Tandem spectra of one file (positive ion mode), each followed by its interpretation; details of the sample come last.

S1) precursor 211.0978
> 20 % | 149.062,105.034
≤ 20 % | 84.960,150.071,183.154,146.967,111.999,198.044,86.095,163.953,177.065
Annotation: Ion formula C11H15O4+; adduct and structure open. This scan alone may not settle the call. Much of the strong signal is not assigned to this ion. Eluted at 1.7 min.

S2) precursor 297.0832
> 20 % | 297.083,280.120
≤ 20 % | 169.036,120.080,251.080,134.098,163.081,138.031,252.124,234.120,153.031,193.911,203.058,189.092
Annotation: Formula: undetermined. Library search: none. Eluted at 1.5 min.

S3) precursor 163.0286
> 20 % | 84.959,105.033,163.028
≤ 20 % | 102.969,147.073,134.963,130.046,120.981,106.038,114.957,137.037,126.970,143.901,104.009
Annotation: Reads as inorganic or metal-containing ion. Confidence 0.80. Eluted at 1.5 min.

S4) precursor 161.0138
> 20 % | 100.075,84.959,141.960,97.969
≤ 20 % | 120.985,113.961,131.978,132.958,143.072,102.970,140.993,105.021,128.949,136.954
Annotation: Reads as inorganic or metal-containing ion. Confidence 0.80. Eluted at 1.6 min.

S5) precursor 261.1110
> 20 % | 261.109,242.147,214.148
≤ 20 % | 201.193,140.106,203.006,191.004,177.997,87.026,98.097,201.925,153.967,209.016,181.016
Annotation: Best ion formula, uncertain: C13H18NaO4+. Another ion of the same compound would help confirm this. Much of the strong signal is not assigned to this ion. Eluted at 1.6 min.

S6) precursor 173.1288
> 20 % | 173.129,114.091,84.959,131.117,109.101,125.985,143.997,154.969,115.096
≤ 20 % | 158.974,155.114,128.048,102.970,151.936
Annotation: Best ion formula, uncertain: C8H17N2O2+. Much of the strong signal is not assigned to this ion. Eluted at 1.7 min.

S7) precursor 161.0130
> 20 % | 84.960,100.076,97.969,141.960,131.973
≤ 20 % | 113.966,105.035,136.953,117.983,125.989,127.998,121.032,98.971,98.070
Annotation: Reads as inorganic or metal-containing ion. Confidence 0.80. Eluted at 1.6 min.

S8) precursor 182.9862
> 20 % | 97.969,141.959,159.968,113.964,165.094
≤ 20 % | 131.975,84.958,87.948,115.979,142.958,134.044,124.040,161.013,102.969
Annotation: Reads as inorganic or metal-containing ion. Confidence 0.80. Eluted at 1.5 min.

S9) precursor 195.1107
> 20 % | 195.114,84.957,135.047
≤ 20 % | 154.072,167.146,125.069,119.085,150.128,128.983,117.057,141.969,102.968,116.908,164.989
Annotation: Fragments with one fitting formula: 119.085 C9H11+. Formula: undetermined. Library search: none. Eluted at 1.7 min.

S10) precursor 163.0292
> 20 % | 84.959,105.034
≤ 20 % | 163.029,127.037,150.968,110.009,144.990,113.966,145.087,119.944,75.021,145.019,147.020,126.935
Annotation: Reads as inorganic or metal-containing ion. This scan alone may not settle the call. Confidence 0.76. Eluted at 1.6 min.

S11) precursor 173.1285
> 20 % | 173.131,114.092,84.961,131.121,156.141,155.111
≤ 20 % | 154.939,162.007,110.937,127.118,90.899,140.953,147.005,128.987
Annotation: Fragments with one fitting formula: 114.092 C6H12NO+. Formula: undetermined. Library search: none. Eluted at 1.5 min.

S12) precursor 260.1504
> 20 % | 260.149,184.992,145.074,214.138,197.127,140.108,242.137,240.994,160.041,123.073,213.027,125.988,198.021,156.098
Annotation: Best ion formula, uncertain: C12H22NO5+. Much of the strong signal is not assigned to this ion. Eluted at 1.5 min.

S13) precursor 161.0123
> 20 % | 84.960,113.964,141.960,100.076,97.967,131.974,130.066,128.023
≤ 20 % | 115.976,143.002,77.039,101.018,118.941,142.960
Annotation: Reads as inorganic or metal-containing ion. This scan alone may not settle the call. Confidence 0.78. Eluted at 1.5 min.

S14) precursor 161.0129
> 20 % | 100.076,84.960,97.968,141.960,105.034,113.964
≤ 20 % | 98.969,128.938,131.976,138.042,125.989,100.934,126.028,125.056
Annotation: Reads as inorganic or metal-containing ion. Confidence 0.80. Eluted at 1.7 min.

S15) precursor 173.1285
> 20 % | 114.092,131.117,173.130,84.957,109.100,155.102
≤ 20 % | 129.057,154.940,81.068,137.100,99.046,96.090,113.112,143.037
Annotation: Best ion formula, uncertain: C8H17N2O2+. This scan alone may not settle the call. Eluted at 1.7 min.

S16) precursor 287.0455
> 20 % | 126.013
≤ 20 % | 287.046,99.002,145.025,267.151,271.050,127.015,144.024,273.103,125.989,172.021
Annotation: Best ion formula, uncertain: C9H11N4O5S+. Confidence 0.55. Eluted at 1.5 min.
Peak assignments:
- m/z 287.046 C9H11N4O5S+ (precursor)
- m/z 145.025 C4H5N2O4+
- m/z 126.013 C4H4N3S+
- m/z 99.002 C3H3N2S+

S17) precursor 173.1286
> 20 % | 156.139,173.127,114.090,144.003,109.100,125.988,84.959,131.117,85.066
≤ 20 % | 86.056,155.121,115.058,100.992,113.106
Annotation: Mass differences fit C2H2O to 131.117, C2H4O2 to 113.106. Formula: undetermined. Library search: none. Eluted at 1.6 min.

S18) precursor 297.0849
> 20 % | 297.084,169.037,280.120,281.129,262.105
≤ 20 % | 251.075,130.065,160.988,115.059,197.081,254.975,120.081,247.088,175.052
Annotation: Fragments with one fitting formula: 120.081 C8H10N+. Formula: undetermined. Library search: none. Eluted at 1.5 min.

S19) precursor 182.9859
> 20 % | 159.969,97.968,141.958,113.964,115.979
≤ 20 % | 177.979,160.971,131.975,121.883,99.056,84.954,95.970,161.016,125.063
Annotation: Reads as inorganic or metal-containing ion. Confidence 0.80. Eluted at 1.5 min.

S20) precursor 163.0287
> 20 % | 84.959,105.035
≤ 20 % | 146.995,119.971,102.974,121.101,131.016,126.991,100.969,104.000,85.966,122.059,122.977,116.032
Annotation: Reads as inorganic or metal-containing ion. This scan alone may not settle the call. Confidence 0.78. Eluted at 1.6 min.

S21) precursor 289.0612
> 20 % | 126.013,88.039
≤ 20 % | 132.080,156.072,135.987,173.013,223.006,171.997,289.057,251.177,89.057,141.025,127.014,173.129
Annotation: Fragments with one fitting formula: 88.039 C3H6NO2+. Formula candidates: C9H13N4O5S+ (65% of fragment height). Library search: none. Eluted at 1.6 min.

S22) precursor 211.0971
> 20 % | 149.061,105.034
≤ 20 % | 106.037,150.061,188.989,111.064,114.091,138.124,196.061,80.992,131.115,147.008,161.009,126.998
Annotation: Ion formula C11H15O4+; adduct and structure open. This scan alone may not settle the call. Much of the strong signal is not assigned to this ion. Eluted at 1.7 min.

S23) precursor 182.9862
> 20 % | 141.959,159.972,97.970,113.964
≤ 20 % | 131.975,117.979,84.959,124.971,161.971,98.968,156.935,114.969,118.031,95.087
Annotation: Reads as inorganic or metal-containing ion. Confidence 0.80. Eluted at 1.4 min.

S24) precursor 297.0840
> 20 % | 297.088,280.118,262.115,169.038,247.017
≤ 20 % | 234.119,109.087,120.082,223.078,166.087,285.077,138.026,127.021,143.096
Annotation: Fragments with one fitting formula: 166.087 C9H12NO2+, 120.082 C8H10N+. Formula: undetermined. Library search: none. Eluted at 1.5 min.

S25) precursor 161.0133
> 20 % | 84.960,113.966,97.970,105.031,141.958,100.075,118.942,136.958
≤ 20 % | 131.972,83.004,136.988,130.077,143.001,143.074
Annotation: Reads as inorganic or metal-containing ion. Confidence 0.80. Eluted at 1.5 min.

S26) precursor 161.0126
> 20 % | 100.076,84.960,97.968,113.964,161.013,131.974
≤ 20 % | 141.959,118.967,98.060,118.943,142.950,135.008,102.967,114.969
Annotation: Reads as inorganic or metal-containing ion. Confidence 0.80. Eluted at 1.6 min.

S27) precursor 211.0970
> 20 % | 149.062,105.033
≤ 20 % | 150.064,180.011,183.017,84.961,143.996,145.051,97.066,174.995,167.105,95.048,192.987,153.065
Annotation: Ion formula C11H15O4+; adduct and structure open. This scan alone may not settle the call. Much of the strong signal is not assigned to this ion. Eluted at 1.7 min.

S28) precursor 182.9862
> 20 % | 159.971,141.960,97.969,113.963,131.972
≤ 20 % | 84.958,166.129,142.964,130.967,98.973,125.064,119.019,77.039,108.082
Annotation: Reads as inorganic or metal-containing ion. Confidence 0.80. Eluted at 1.5 min.

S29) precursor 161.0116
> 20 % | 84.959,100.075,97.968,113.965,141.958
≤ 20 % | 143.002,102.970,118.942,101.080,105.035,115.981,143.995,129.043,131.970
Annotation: Reads as inorganic or metal-containing ion. Confidence 0.80. Eluted at 1.7 min.

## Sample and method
Organism: Homo sapiens
Instrument: maXis
Material: stool
Recent antibiotic use: <1 week
Clinical group: rotavirus vaccine responder
Extract: ethanol extraction
Dataset: CMI - UVA Fecal Metabolomics 10.11.2018
